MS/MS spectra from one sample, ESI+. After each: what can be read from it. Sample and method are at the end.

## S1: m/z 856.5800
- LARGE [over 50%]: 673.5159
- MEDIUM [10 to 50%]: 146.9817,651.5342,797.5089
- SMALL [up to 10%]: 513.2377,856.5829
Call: Tentatively the lipid PC 40:6 (C48H84NO8P, [M+Na]+). RT 1207 s.
Peaks: 856.5829 C48H84NNaO8P+ (precursor); 797.5089 C45H75NaO8P+ (loss of C3H9N); 513.2377 C27H39NaO6P+; 146.9817 C2H5NaO4P+

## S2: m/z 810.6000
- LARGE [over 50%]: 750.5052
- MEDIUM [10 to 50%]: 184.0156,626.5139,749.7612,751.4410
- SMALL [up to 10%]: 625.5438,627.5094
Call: Tentative composition C46H85NO8P+. This scan alone may not settle the call. Some main peaks are unassigned, so the spectrum may be mixed. RT 1261 s.

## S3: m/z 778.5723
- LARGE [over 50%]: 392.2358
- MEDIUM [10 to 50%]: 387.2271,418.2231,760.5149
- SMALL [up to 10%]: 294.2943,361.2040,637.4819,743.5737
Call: The ion is C45H81NO7P+. This scan alone may not settle the call. RT 1313 s.

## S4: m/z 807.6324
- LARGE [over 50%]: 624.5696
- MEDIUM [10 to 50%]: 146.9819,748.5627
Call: Tentatively the lipid SM 40:2;O2 (C45H89N2O6P, [M+Na]+). RT 1333 s.
Peaks: 748.5627 C42H80NNaO6P+ (loss of C3H9N); 146.9819 C2H5NaO4P+

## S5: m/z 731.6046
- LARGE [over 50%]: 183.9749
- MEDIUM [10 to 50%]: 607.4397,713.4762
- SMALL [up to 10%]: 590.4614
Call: Tentative composition C41H84N2O6P+. RT 1202 s.

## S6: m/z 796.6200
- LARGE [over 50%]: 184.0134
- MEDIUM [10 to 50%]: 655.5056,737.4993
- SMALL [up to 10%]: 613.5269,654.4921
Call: Tentative composition C46H87NO7P+. RT 1271 s.
Peaks: 655.5056 C38H72O6P+ (loss of C8H15NO)

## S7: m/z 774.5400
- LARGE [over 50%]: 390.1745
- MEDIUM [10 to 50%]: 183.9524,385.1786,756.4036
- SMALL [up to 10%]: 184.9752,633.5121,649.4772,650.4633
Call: The ion is C45H77NO7P+. This scan alone may not settle the call. RT 1188 s.

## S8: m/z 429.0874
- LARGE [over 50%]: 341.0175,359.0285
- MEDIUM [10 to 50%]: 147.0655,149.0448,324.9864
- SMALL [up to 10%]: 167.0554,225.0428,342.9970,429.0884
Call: Reads as siloxane background ion. RT 1292 s.

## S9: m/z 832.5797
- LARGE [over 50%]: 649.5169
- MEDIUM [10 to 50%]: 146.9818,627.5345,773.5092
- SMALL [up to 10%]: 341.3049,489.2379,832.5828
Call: Tentatively the lipid PC 38:4 (C46H84NO8P, [M+Na]+). RT 1236 s.
Peaks: 832.5828 C46H84NNaO8P+ (precursor); 773.5092 C43H75NaO8P+ (loss of C3H9N); 489.2379 C25H39NaO6P+; 341.3049 C21H41O3+; 146.9818 C2H5NaO4P+

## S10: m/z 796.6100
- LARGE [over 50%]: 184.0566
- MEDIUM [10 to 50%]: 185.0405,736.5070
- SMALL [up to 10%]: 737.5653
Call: Tentative composition C46H85NO7P+. What was isolated is the M+2 isotope of that ion. RT 1201 s.

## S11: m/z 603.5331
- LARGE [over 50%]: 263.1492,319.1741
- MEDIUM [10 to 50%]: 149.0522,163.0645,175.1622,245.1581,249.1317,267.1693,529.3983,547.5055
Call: Tentative composition C39H71O4+. Some main peaks are unassigned, so the spectrum may be mixed. RT 1272 s.

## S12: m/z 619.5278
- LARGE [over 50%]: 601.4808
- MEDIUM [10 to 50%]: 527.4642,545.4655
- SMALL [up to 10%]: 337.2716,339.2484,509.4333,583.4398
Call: The ion is C39H71O5+. This scan alone may not settle the call. Some main peaks are unassigned, so the spectrum may be mixed. RT 1343 s.

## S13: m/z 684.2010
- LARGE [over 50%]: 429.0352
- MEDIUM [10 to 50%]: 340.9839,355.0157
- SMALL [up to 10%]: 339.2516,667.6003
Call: Reads as siloxane background ion. This scan alone may not settle the call. RT 1306 s.

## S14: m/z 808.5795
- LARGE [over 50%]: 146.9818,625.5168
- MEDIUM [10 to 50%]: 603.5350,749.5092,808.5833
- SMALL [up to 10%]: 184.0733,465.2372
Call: Tentative composition C44H84NNaO8P+. Class: Glycerophospholipids. RT 1257 s.
Peaks: 808.5833 C44H84NNaO8P+ (precursor); 749.5092 C41H75NaO8P+ (loss of C3H9N); 603.5350 C39H71O4+; 465.2372 C23H39NaO6P+; 146.9818 C2H5NaO4P+

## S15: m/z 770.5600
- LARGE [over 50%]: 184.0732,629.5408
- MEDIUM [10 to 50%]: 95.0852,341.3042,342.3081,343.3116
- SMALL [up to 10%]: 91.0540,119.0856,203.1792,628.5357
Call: Precursor loses C2H8NO4P to 629.5408. Low-mass fragments fit 119.0856 C9H11+, 95.0852 C7H11+, 91.0540 C7H7+. RT 1259 s.

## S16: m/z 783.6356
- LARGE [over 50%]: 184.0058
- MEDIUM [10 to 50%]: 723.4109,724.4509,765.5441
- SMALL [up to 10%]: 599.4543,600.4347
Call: The ion is C45H88N2O6P+. This scan alone may not settle the call. RT 1241 s.

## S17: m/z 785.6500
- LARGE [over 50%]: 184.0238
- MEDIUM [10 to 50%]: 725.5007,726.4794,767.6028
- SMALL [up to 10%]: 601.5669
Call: Tentative composition C45H90N2O6P+. RT 1315 s.

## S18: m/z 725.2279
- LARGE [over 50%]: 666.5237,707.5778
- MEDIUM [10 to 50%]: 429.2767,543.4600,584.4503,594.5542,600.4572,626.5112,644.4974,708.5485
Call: Tentative composition C33H41O18+. Some main peaks are unassigned, so the spectrum may be mixed. RT 1292 s.

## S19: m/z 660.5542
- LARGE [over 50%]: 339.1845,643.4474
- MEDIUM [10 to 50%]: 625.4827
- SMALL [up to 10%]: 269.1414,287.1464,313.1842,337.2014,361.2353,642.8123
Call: The ion is C41H74NO5+. This scan alone may not settle the call. Some main peaks are unassigned, so the spectrum may be mixed. RT 1327 s.

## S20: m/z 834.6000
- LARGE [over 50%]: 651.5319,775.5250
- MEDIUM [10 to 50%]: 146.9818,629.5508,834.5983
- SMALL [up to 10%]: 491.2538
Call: Tentative composition C46H86NNaO8P+. RT 1276 s.
Peaks: 834.5983 C46H86NNaO8P+ (precursor); 775.5250 C43H77NaO8P+ (loss of C3H9N); 629.5508 C41H73O4+; 146.9818 C2H5NaO4P+

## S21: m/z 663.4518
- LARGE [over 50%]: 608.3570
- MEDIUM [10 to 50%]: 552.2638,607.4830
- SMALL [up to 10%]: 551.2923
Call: The ion is C42H64O4P+. This scan alone may not settle the call. Some main peaks are unassigned, so the spectrum may be mixed. RT 1263 s.

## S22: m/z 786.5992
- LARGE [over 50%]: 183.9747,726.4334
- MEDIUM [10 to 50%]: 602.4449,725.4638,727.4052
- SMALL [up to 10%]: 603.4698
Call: Tentative composition C44H85NO8P+. Some main peaks are unassigned, so the spectrum may be mixed. RT 1310 s.

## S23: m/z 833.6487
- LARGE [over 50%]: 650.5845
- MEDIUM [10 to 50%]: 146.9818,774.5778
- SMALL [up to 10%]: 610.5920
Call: Likely the lipid SM 42:3;O2 (C47H91N2O6P, [M+Na]+). RT 1339 s.
Peaks: 774.5778 C44H82NNaO6P+ (loss of C3H9N); 146.9818 C2H5NaO4P+

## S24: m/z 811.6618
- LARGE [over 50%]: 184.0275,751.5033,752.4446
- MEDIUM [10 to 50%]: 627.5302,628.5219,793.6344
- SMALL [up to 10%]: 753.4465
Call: Tentative composition C45H93N2NaO6P+. This scan alone may not settle the call. Some main peaks are unassigned, so the spectrum may be mixed. RT 1325 s.

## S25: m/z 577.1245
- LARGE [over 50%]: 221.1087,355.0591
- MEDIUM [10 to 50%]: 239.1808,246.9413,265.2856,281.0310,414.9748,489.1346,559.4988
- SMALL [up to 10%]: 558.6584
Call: Reads as siloxane background ion. This scan alone may not settle the call. RT 1217 s.

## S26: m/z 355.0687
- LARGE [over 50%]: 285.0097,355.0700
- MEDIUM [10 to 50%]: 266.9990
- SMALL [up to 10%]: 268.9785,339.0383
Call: Reads as siloxane background ion. RT 1213 s.

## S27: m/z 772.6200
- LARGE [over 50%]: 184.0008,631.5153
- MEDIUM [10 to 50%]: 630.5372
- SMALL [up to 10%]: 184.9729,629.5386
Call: Likely the lipid PC O-36:2 (C44H86NO7P, [M+H]+). This scan alone may not settle the call. RT 1296 s.
Peaks: 184.0008 C3H7NO6P+

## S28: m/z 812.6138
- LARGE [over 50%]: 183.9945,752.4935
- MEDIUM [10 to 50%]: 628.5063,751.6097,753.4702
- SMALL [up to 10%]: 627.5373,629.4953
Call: Tentative composition C46H87NO8P+. This scan alone may not settle the call. Some main peaks are unassigned, so the spectrum may be mixed. RT 1314 s.

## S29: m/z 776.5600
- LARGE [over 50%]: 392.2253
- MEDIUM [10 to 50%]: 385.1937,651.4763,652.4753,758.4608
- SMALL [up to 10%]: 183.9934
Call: The ion is C45H79NO7P+. This scan alone may not settle the call. RT 1284 s.
Peaks: 651.4763 C38H68O6P+ (loss of C7H11NO)

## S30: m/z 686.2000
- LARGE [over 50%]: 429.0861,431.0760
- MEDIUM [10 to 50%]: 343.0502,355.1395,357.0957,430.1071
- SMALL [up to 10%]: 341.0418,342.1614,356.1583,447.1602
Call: Reads as siloxane background ion. This scan alone may not settle the call. RT 1297 s.

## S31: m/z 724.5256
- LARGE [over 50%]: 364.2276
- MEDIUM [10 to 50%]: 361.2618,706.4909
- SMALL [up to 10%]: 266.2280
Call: Tentative composition C41H75NO7P+. This scan alone may not settle the call. RT 1205 s.
Peaks: 706.4909 C41H71O7P+•; 364.2276 C24H30NO2+; 361.2618 C22H35NO3+•

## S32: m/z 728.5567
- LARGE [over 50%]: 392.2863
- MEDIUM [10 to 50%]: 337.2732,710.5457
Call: Tentative composition C41H79NO7P+. This scan alone may not settle the call. RT 1323 s.

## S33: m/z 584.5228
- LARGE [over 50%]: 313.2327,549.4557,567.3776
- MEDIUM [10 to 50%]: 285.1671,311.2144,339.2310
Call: The ion is C35H70NO5+. This scan alone may not settle the call. Some main peaks are unassigned, so the spectrum may be mixed. RT 1323 s.

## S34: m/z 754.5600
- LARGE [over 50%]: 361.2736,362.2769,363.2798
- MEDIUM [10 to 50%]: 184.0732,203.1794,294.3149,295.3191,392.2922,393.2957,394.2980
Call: Not annotated. RT 1308 s.

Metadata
Species: Homo sapiens
Instrument: LTQ Velos ETD
Sample: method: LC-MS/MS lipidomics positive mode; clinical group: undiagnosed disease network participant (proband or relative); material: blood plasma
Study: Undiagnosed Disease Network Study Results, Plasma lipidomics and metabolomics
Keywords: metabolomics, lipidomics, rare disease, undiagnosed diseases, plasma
